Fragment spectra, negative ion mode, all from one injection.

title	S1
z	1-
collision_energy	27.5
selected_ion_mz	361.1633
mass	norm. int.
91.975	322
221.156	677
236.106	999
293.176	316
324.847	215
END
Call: Formula candidates: C20H25O6-, score 0.38. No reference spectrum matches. RT 1272 s.

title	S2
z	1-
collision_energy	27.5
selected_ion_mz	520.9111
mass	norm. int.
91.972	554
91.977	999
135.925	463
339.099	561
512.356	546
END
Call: Likely inorganic or metal-containing ion. RT 1286 s.

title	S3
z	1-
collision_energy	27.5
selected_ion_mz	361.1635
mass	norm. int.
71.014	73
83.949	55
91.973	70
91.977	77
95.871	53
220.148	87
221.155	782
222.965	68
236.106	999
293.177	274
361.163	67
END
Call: By mass alone: 71.014 C3H3O2-. Formula candidates: C20H25O6-, score 0.44. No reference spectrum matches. RT 1300 s.

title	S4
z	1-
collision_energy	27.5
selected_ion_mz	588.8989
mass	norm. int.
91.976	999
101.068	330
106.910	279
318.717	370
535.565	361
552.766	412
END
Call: Likely inorganic or metal-containing ion. RT 1303 s.

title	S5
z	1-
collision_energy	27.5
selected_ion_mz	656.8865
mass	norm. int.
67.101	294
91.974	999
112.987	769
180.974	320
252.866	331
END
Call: Likely inorganic or metal-containing ion. RT 1306 s.

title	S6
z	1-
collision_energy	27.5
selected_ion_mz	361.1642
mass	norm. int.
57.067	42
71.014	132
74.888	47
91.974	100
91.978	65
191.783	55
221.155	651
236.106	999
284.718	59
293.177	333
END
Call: Formula candidates: C20H25O6-, score 0.76. If right, neutral C20H26O6, [M-H]-. Assuming C20H25O6-: fragment formulas: 221.155 C14H21O2-, 71.014 C3H3O2-. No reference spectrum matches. RT 1322 s.

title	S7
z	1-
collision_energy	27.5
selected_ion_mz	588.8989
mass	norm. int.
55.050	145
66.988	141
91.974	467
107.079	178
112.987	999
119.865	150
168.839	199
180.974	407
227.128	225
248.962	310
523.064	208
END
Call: Likely inorganic or metal-containing ion. RT 1325 s.

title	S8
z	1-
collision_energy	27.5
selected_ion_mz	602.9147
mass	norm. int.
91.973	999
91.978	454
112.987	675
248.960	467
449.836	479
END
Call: Likely inorganic or metal-containing ion. RT 1325 s.

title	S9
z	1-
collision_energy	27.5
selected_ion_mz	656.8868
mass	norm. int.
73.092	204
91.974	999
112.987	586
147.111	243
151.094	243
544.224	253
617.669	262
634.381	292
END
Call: Likely inorganic or metal-containing ion. This scan alone may not settle the call. RT 1328 s.

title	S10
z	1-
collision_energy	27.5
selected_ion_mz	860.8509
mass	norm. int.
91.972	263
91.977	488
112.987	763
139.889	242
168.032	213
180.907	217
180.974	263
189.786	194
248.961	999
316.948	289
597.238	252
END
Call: Probably not a sample metabolite as such: salt cluster ion, C13H13O26Na12-. RT 1328 s.

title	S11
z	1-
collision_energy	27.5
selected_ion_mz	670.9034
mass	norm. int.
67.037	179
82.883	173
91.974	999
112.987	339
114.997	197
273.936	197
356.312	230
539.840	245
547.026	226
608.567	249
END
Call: Likely inorganic or metal-containing ion. RT 1328 s.

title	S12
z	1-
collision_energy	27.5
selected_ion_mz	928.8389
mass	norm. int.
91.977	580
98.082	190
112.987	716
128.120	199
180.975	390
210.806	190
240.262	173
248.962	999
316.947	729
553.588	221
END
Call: Probably not a sample metabolite as such: salt cluster ion, C14H14O28Na13-. RT 1328 s.

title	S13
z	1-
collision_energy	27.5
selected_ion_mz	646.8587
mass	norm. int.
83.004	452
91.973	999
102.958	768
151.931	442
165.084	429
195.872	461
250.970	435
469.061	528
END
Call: Likely inorganic or metal-containing ion. RT 1328 s.

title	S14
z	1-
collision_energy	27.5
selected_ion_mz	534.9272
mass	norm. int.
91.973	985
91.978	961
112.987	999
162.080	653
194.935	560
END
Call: Likely inorganic or metal-containing ion. RT 1329 s.

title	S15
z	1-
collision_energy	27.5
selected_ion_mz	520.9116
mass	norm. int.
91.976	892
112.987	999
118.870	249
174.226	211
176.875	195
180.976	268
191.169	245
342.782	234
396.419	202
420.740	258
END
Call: Likely inorganic or metal-containing ion. RT 1331 s.

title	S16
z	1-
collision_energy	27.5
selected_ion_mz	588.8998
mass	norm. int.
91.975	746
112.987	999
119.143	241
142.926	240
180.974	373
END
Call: Likely inorganic or metal-containing ion. RT 1348 s.

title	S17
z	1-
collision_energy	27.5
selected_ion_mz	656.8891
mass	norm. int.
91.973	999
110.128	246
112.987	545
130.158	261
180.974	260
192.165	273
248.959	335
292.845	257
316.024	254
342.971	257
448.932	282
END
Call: Likely inorganic or metal-containing ion. RT 1350 s.

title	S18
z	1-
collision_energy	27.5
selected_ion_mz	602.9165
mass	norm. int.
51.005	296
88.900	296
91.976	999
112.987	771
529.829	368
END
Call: Likely inorganic or metal-containing ion. RT 1350 s.

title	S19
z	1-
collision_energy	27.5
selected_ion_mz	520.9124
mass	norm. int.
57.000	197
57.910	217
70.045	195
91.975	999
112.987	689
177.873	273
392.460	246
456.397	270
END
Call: Likely inorganic or metal-containing ion. This scan alone may not settle the call. RT 1353 s.

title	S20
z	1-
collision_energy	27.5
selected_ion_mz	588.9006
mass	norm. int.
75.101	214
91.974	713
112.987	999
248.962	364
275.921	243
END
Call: Likely inorganic or metal-containing ion. RT 1369 s.

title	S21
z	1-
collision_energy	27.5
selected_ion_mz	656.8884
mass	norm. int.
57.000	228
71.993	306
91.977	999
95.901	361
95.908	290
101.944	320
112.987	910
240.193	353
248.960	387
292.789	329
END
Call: Likely inorganic or metal-containing ion. RT 1371 s.

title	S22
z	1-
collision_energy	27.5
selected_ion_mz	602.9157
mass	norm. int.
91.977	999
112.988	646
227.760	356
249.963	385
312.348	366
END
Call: Likely inorganic or metal-containing ion. RT 1371 s.

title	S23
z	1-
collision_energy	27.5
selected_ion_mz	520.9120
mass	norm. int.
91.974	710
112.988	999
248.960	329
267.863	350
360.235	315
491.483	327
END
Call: Likely inorganic or metal-containing ion. RT 1375 s.

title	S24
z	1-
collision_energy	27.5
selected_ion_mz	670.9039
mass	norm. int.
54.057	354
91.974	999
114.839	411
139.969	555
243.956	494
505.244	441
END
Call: Likely inorganic or metal-containing ion. RT 1383 s.

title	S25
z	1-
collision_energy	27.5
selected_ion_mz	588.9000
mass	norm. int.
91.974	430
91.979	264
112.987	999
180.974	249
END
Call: Likely inorganic or metal-containing ion. RT 1391 s.

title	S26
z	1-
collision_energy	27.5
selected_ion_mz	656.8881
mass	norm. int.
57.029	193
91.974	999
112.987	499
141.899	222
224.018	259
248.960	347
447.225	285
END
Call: Likely inorganic or metal-containing ion. This scan alone may not settle the call. RT 1393 s.

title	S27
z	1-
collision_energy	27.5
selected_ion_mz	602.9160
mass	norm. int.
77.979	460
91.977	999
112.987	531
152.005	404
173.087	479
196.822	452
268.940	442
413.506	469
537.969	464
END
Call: Likely inorganic or metal-containing ion. RT 1393 s.

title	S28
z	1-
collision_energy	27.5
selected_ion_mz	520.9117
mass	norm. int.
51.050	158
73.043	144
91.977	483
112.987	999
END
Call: Likely inorganic or metal-containing ion. RT 1396 s.

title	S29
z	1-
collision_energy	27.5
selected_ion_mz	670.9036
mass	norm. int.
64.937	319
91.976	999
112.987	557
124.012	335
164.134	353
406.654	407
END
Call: Likely inorganic or metal-containing ion. RT 1404 s.

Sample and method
Source: Mus musculus
MS platform: Thermo Q Exactive Orbitrap
Treatment: dimethyl fumarate
Material: blood plasma
Medium: control diet
Run details: chromatography: Reversed phase; Thermo Acclaim C30 (150 x 2.1mm,3um); sample source: Plasma; diet: ctrl
Dataset: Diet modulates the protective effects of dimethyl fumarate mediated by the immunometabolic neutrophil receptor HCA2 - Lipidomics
